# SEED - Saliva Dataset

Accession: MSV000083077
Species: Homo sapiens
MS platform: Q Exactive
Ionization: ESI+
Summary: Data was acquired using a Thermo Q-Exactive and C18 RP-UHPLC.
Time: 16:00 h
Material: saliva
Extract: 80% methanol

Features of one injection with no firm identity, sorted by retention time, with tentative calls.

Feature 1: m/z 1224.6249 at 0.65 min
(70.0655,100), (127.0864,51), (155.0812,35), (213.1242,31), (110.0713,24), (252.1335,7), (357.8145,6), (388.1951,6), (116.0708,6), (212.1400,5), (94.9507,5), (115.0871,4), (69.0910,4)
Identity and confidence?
Fragments with one fitting formula: 116.0708 C5H10NO2+, 110.0713 C5H8N3+, 70.0655 C4H8N+. Often a marker: 110.0713 (histidine immonium), 70.0655 (proline immonium); isomers are possible.

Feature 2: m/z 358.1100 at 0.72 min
(70.0655,100) = C4H8N+, (179.0340,50) = C9H7O4+ (loss of C4H14NNaO5), (182.0448,46) = C8H8NO4+ (loss of C5H13NaO5), (178.0499,42) = C9H8NO3+ (loss of C4H13NaO6), (196.0605,35) = C9H10NO4+ (loss of C4H11NaO5), (136.0394,26) = C7H6NO2+, (150.0551,25) = C8H8NO2+, (151.0390,24) = C8H7O3+, (110.0713,20), (238.0712,20) = C11H12NO5+ (loss of C2H9NaO4), (134.0602,17) = C8H8NO+, (138.0552,12) = C7H8NO2+, (84.0447,11) = C4H6NO+, (298.0925,10) = C13H16NO7+ (loss of H5NaO2), (60.0449,9) = C2H6NO+, (122.0600,9) = C7H8NO+, (106.0652,8) = C7H8N+, (96.0444,8) = C5H6NO+, (160.0395,7) = C9H6NO2+ (loss of C4H15NaO7), (132.0443,7) = C8H6NO+, (220.0610,7) = C11H10NO4+ (loss of C2H11NaO5), (129.1022,7), (71.0688,7), (127.0866,6), (254.1620,6), (244.1293,6), (155.0817,6), (316.1028,6) = C13H18NO8+ (loss of H3NaO), (192.0660,5) = C10H10NO3+ (loss of C3H11NaO6), (98.0600,5) = C5H8NO+, (256.0820,5) = C11H14NO6+ (loss of C2H7NaO3), (107.0492,5) = C7H7O+, (85.0285,5) = C4H5O2+, (358.1086,4) = C13H21NNaO9+ (precursor), (84.0812,4) = C5H10N+, (168.0656,4) = C8H10NO3+ (loss of C5H11NaO6)
What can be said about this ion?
Best ion formula, uncertain: C13H21NNaO9+. A better scan would help confirm this. (p = 0.79).
Structure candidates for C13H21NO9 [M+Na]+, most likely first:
- CC(=O)N(C(C)=O)C1C(O)OC(CO)C(O)C1OC(C)C(=O)O 0.15
- CC(=O)NC1C(O)OC(COC(C)=O)C(O)C1OC(C)C(=O)O (in silico) 0.07
- CC(=O)NC1C(O)OC(CO)C(OC(C)=O)C1OC(C)C(=O)O (in silico) 0.03
- something else 0.75

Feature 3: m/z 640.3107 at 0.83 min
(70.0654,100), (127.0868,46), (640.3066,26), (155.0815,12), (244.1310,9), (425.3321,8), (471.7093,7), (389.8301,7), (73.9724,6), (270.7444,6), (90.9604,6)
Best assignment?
Fragments with one fitting formula: 127.0868 C6H11N2O+, 70.0654 C4H8N+. Often a marker: 70.0654 (proline immonium); isomers are possible.

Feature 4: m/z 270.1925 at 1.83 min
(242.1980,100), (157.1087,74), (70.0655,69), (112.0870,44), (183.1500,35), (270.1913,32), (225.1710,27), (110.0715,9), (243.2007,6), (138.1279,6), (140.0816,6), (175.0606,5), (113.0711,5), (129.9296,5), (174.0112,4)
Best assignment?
Losses from the precursor: CO to 242.1980, CH3NO to 225.1710. Ranked ion formulas (unconfirmed): C12H24N5O2+ (86% of fragment height). Top candidate: [M+H]+ of C12H23N5O2. Assuming C12H24N5O2+: peaks explained: 242.1980 C11H24N5O+, 225.1710 C11H21N4O+, 183.1500 C10H19N2O+, 157.1087 C6H13N4O+, 140.0816 C6H10N3O+, 138.1279 C9H16N+, 113.0711 C5H9N2O+, 112.0870 C5H10N3+, 110.0715 C5H8N3+, 70.0655 C4H8N+.

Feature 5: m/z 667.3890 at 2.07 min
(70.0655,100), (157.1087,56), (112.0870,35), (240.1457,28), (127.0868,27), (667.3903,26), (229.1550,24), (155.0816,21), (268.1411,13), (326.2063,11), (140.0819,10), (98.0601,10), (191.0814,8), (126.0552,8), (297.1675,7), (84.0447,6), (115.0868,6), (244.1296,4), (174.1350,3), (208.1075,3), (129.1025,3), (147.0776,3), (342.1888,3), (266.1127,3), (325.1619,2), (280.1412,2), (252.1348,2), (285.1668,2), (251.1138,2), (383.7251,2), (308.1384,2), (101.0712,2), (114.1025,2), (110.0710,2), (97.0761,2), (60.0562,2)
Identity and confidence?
Fragments with one fitting formula: 155.0816 C7H11N2O2+, 140.0819 C6H10N3O+, 127.0868 C6H11N2O+, 126.0552 C6H8NO2+, 115.0868 C5H11N2O+, 98.0601 C5H8NO+, 84.0447 C4H6NO+, 70.0655 C4H8N+. Often a marker: 70.0655 (proline immonium); isomers are possible.

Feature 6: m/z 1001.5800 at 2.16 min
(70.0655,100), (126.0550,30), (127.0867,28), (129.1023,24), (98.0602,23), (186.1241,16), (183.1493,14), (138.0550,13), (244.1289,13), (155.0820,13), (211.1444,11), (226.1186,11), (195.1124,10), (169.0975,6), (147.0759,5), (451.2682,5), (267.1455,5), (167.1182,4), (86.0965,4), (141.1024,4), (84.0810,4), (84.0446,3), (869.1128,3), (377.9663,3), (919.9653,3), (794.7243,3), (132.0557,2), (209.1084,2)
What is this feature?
Fragments with one fitting formula: 169.0975 C8H13N2O2+, 147.0759 C5H11N2O3+, 129.1023 C6H13N2O+, 127.0867 C6H11N2O+, 126.0550 C6H8NO2+, 98.0602 C5H8NO+, 70.0655 C4H8N+. Often a marker: 70.0655 (proline immonium); isomers are possible.

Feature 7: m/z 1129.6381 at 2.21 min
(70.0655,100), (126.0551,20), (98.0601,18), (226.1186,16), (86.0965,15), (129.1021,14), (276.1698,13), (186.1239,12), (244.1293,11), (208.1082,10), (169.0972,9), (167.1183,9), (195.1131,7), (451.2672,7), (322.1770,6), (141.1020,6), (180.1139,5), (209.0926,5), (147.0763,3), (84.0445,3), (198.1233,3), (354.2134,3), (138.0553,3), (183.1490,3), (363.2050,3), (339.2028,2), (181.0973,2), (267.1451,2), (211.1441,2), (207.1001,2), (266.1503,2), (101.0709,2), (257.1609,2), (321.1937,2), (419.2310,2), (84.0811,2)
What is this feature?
Fragments with one fitting formula: 167.1183 C9H15N2O+, 126.0551 C6H8NO2+, 98.0601 C5H8NO+, 86.0965 C5H12N+, 70.0655 C4H8N+. Often a marker: 86.0965 (leucine or isoleucine immonium), 70.0655 (proline immonium); isomers are possible.

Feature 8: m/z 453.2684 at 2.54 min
(70.0655,100) = C4H8N+, (227.1028,31) = C10H15N2O4+, (355.1612,25), (197.1285,19) = C10H17N2O2+, (199.1078,19) = C9H15N2O3+, (84.0445,17) = C4H6NO+, (169.1339,16) = C9H17N2O+, (101.0710,16) = C4H9N2O+, (244.1290,14) = C10H18N3O4+, (453.2741,14), (86.0966,13) = C5H12N+, (72.0811,12) = C4H10N+, (308.1611,10), (343.1988,8), (326.1712,8), (320.2317,7) = C16H31N3NaO2+ (loss of C4H7NO4), (129.0659,6) = C5H9N2O2+, (240.0985,5), (102.0550,5) = C4H8NO2+, (258.1083,5) = C10H16N3O5+ (loss of C10H22NNaO), (130.0498,5) = C5H8NO3+, (183.1132,4) = C9H15N2O2+, (200.1397,4) = C9H18N3O2+, (98.0601,4) = C5H8NO+, (241.0821,4) = C10H13N2O5+, (426.2350,4), (228.1346,2), (84.0810,2), (366.2360,2), (262.1544,2), (179.1182,2), (147.0758,2), (129.1022,2), (294.1451,2), (110.0716,2), (223.0725,1)
Best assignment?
Ion C20H38N4NaO6+, likely [M+Na]+ of C20H38N4O6; structure open. Likely class: Polypeptides. This ion alone may not settle the call. (p = 0.85)

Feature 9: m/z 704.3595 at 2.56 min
(70.0655,100) = C4H8N+, (704.3601,20) = C31H51N7NaO10+ (precursor), (127.0867,18) = C6H11N2O+, (266.1115,16), (84.0445,12) = C4H6NO+, (115.0867,11) = C5H11N2O+, (348.1522,10), (155.0819,10) = C7H11N2O2+, (226.1192,9), (379.1943,8), (126.0551,8) = C6H8NO2+, (98.0602,8) = C5H8NO+, (248.1015,8) = C10H15N3NaO3+, (101.0711,6) = C4H9N2O+, (494.2216,6), (591.2758,6), (365.1794,5), (320.1564,5) = C11H22N5O6+, (169.0587,3), (448.2157,3), (71.0688,3), (244.1286,2), (152.0318,2), (129.1023,2), (147.0766,2), (297.1577,2), (252.1348,2), (169.0966,2), (84.0810,1), (110.0714,1), (456.2463,1), (181.0965,1), (105.9837,1)
Annotation?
Ion C31H51N7NaO10+, likely [M+Na]+ of C31H51N7O10; structure open. This ion alone may not settle the call. (p = 0.87)

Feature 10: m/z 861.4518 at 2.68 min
(70.0655,100) = C4H8N+, (126.0550,31) = C6H8NO2+, (98.0601,28) = C5H8NO+, (279.1338,19) = C14H19N2O4+, (195.1127,16) = C10H15N2O2+, (127.0867,14) = C6H11N2O+, (376.1866,14), (84.0444,12) = C4H6NO+, (155.0816,8) = C7H11N2O2+, (167.1177,8) = C9H15N2O+, (473.2402,7), (101.0711,5) = C4H9N2O+, (115.0866,5) = C5H11N2O+, (226.1190,4) = C10H16N3O3+, (129.1022,4) = C6H13N2O+, (71.0688,4), (244.1279,2), (570.2943,1), (252.1355,1), (667.3382,1), (147.0759,1), (87.0554,1), (110.0718,1), (186.1249,1)
What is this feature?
Ion C44H61N8O10+, likely [M+H]+ of C44H60N8O10; structure open. (p = 0.90).
Structure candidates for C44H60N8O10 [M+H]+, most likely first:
- O=C(O)C(Cc1ccc(O)cc1)NC(=O)C1CCCN1C(=O)C1CCCN1C(=O)C1CCCN1C(=O)C1CCCN1C(=O)C1CCCN1C(=O)C1CCCN1C(=O)C1CCCN1 (in silico) 0.22
- something else 0.78

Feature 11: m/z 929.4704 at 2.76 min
(70.0656,100) = C4H8N+, (84.0447,21) = C4H6NO+, (266.1114,20), (545.2712,16), (319.1739,9), (98.0604,7) = C5H8NO+, (248.1023,7) = C12H14N3O3+, (169.0596,7), (527.2595,6), (126.0551,6) = C6H8NO2+, (804.4614,5), (894.4598,5), (715.0862,5), (129.1019,4) = C6H13N2O+, (525.8691,4), (60.0566,4), (110.0715,4) = C5H8N3+
What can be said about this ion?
Ion C41H66N10NaO13+, likely [M+Na]+ of C41H66N10O13; structure open. This ion alone may not settle the call. (p = 0.77)

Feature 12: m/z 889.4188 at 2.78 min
(70.0655,100) = C4H8N+, (388.1934,20), (127.0867,12) = C6H11N2O+, (84.0445,11) = C4H6NO+, (98.0603,11) = C5H8NO+, (155.0822,9) = C7H11N2O2+, (126.0544,8) = C6H8NO2+, (737.9626,6), (437.9100,6), (101.0713,5) = C4H9N2O+, (134.0239,5) = C7H4NO2+, (84.0688,5)
What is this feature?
Ion C41H58N10NaO11+, likely [M+Na]+ of C41H58N10O11; structure open. This ion alone may not settle the call. (p = 0.75)

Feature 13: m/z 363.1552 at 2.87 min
(136.0394,100) = C7H6NO2+, (363.1548,73) = C18H23N2O6+ (precursor), (319.1288,52) = C16H19N2O5+ (loss of C2H4O), (154.0500,37) = C7H8NO3+, (70.0655,30) = C4H8N+, (98.0601,29) = C5H8NO+, (170.0814,27) = C8H12NO3+ (loss of C10H11NO3), (345.1451,26) = C18H21N2O5+ (loss of H2O), (120.0809,22) = C8H10N+, (192.1021,11) = C11H14NO2+ (loss of C7H9NO4), (126.0552,10) = C6H8NO2+, (96.0445,9) = C5H6NO+, (124.0758,9) = C7H10NO+, (152.0708,8) = C8H10NO2+, (100.0756,7) = C5H10NO+, (128.0707,7) = C6H10NO2+, (320.1318,7), (301.1177,7) = C16H17N2O4+ (loss of C2H6O2), (110.0713,6), (146.0964,4) = C10H12N+, (291.1336,4), (137.0427,3), (166.0866,3), (146.0602,3), (110.0601,3), (346.1463,3), (136.0757,3), (80.0497,2), (155.0535,2), (84.0811,2), (72.0812,2), (86.0964,2), (106.0652,2), (82.0651,2), (154.0871,2), (172.0977,2)
What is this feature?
Best ion formula, uncertain: C18H23N2O6+. (p = 0.86)

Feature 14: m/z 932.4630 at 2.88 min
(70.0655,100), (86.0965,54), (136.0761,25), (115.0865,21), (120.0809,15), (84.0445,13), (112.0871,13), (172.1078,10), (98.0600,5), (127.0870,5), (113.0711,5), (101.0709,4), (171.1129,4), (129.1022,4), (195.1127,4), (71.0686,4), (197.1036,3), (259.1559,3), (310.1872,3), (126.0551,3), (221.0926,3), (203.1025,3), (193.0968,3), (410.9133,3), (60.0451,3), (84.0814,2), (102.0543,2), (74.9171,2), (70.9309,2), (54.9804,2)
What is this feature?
Fragments with one fitting formula: 172.1078 C7H14N3O2+, 136.0761 C8H10NO+, 120.0809 C8H10N+, 115.0865 C5H11N2O+, 86.0965 C5H12N+, 84.0445 C4H6NO+, 70.0655 C4H8N+. Often a marker: 136.0761 (tyrosine immonium), 86.0965 (leucine or isoleucine immonium), 70.0655 (proline immonium); isomers are possible.

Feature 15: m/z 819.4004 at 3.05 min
(70.0654,100) = C4H8N+, (155.0814,21) = C7H11N2O2+, (127.0867,17) = C6H11N2O+, (126.0552,10) = C6H8NO2+, (84.0447,8) = C4H6NO+, (98.0602,7) = C5H8NO+, (765.9742,5), (129.1024,5) = C6H13N2O+, (86.0968,5) = C5H12N+, (291.0526,5), (71.0689,4), (140.9589,4), (61.0677,4)
Annotation?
Ion C39H56N8NaO10+, likely [M+Na]+ of C39H56N8O10; structure open. Likely class: Polypeptides. This ion alone may not settle the call. (p = 0.88)

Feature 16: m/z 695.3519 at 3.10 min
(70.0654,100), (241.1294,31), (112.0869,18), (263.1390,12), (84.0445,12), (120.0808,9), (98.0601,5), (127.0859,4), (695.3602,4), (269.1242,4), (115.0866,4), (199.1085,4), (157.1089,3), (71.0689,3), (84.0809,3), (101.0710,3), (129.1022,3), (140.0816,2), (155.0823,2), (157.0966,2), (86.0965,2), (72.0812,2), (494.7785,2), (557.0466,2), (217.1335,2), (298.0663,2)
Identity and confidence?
Fragments with one fitting formula: 120.0808 C8H10N+, 112.0869 C5H10N3+, 84.0445 C4H6NO+, 70.0654 C4H8N+. Often a marker: 70.0654 (proline immonium); isomers are possible.
